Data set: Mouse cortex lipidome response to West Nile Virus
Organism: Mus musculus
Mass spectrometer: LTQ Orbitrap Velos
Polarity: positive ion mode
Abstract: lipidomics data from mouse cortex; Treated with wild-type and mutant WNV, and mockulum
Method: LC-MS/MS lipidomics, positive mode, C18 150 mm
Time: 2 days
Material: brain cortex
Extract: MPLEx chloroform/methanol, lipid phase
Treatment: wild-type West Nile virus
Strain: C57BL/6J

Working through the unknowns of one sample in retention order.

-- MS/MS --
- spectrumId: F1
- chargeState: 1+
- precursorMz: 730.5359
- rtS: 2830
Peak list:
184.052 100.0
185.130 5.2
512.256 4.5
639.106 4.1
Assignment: Probably PC 32:2, C40H76NO8P, as [M+H]+.

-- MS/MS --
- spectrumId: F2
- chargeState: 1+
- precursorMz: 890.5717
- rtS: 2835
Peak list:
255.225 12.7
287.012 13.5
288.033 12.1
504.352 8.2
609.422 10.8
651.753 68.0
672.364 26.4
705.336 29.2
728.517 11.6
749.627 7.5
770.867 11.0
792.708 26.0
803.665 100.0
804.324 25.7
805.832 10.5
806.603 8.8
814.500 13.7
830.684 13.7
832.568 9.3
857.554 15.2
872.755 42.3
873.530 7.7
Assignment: Tentative composition C46H85NO13P+. This ion alone may not settle the call. Some main peaks are unassigned, so the spectrum may be mixed.

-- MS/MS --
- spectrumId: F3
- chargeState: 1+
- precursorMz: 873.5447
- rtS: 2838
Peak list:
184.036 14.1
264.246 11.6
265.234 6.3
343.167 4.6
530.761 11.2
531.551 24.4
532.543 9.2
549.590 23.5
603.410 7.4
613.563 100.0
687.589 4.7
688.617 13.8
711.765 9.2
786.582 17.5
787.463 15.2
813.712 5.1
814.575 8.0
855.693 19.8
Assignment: Tentative composition C46H82O13P+. This scan alone may not settle the call.

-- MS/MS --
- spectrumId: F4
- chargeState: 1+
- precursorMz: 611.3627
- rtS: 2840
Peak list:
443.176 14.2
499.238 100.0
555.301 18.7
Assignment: Tentative composition C40H52O3P+.
Annotated peaks: 443.176 = C28H28O3P+; 499.238 = C32H36O3P+; 555.301 = C36H44O3P+
Candidates for C40H51O3P [M+H]+, with the chance of each: CC(C)(C)c1ccc(OP(Oc2ccc(-c3ccccc3)cc2)Oc2ccc(C(C)(C)C)cc2C(C)(C)C)c(C(C)(C)C)c1 (in silico) (10%); other (90%)

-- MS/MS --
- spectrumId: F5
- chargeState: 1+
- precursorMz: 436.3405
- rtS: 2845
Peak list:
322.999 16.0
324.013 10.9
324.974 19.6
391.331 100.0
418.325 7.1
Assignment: Tentative composition C26H46NO4+. This scan alone may not settle the call. Some main peaks are unassigned, so the spectrum may be mixed.

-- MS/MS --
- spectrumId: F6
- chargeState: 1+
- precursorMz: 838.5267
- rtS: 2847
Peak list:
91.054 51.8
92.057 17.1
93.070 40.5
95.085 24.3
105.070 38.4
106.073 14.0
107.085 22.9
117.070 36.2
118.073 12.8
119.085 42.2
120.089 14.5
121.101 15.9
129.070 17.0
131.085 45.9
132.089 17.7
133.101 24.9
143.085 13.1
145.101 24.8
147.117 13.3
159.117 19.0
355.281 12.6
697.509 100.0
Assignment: Tentative composition C49H75NO8P+. The selected precursor is its M+2 isotope peak.

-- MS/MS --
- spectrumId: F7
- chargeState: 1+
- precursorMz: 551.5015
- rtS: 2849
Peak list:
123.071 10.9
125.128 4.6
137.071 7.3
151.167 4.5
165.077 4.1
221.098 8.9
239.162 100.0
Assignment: Ion formula C35H67O4+; adduct and structure open. This scan alone may not settle the call.

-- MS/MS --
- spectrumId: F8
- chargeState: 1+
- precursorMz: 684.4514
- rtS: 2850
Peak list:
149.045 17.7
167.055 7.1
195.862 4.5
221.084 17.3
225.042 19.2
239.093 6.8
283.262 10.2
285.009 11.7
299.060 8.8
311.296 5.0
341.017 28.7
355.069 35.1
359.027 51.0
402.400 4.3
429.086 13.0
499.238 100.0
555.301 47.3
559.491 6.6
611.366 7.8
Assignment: Reads as siloxane background ion.

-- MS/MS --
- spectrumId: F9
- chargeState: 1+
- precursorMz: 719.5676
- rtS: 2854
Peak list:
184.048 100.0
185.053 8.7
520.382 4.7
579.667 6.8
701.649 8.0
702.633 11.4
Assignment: Tentative composition C39H80N2O7P+. This scan alone may not settle the call.
Annotated peaks: 184.048 = C7H8N2O4+•

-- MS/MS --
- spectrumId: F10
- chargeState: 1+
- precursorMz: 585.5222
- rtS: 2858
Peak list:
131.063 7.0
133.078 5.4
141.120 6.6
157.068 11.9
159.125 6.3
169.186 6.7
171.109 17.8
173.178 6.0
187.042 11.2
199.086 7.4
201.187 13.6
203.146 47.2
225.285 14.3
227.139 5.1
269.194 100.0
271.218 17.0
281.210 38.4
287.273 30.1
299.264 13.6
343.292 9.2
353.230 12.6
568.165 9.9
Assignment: Tentative composition C39H69O3+. This scan alone may not settle the call. Some main peaks are unassigned, so the spectrum may be mixed.

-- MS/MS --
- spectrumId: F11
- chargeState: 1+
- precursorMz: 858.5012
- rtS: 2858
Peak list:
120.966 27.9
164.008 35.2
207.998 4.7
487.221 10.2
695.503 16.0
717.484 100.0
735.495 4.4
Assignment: Probably PE 44:12, C49H74NO8P, as [M+Na]+.
Annotated peaks: 164.008 = C2H8NNaO4P+; 207.998 = C3H8NNaO6P+; 487.221 = C25H37NaO6P+; 717.484 = C47H66NaO4+

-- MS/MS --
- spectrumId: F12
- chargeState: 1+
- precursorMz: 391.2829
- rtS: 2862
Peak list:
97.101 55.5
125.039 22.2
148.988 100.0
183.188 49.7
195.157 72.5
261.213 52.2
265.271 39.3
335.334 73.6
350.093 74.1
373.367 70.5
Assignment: Tentative composition C24H39O4+. This scan alone may not settle the call.

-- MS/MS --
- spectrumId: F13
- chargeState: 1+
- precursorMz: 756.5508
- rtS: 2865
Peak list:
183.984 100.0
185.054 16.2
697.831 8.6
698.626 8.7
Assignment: Tentative composition C42H79NO8P+. This scan alone may not settle the call. Some main peaks are unassigned, so the spectrum may be mixed.

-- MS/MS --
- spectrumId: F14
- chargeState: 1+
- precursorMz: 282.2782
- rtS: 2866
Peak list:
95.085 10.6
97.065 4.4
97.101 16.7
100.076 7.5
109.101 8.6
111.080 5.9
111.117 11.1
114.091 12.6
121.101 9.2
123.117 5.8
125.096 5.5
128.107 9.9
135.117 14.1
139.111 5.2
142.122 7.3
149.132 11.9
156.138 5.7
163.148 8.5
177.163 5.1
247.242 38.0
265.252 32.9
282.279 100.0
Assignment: A weak lead: FA 18:1 amide, C18H35NO, [M+H]+.
Annotated peaks: 95.085 = C7H11+; 97.065 = C6H9O+; 97.101 = C7H13+; 100.076 = C5H10NO+; 109.101 = C8H13+; 111.080 = C7H11O+; 111.117 = C8H15+; 114.091 = C6H12NO+; 121.101 = C9H13+; 123.117 = C9H15+; 125.096 = C8H13O+; 128.107 = C7H14NO+; 135.117 = C10H15+; 139.111 = C9H15O+; 142.122 = C8H16NO+; 149.132 = C11H17+; 156.138 = C9H18NO+; 247.242 = C18H31+; 265.252 = C18H33O+; 282.279 = C18H36NO+ (precursor)

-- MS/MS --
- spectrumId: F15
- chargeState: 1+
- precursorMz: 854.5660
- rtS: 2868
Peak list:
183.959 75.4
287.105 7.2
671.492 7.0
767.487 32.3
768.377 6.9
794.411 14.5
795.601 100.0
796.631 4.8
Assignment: Tentative composition C50H81NO8P+. This scan alone may not settle the call.
